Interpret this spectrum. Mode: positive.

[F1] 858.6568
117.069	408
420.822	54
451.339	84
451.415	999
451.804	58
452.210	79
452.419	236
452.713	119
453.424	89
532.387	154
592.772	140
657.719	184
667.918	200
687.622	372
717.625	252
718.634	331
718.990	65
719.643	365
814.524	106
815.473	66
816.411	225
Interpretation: A weak lead: PS O-42:2, C48H92NO9P, [M+H]+. This scan alone may not settle the call. Confidence 0.66. It comes off at 898 s.
Fragment ions: m/z 117.069 C9H9+ | m/z 451.339 C27H47O5+ | m/z 717.625 C46H86O3P+ | m/z 718.634 C45H84NO5+ | m/z 719.643 C46H88O3P+

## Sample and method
Organism: Tunicata
Acquired on: 6545 Q-TOF LC/MS
Preparation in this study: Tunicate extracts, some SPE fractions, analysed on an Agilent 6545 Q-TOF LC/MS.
Material: tunicate
Method: Agilent 6545 Q-TOF LC/MS
Data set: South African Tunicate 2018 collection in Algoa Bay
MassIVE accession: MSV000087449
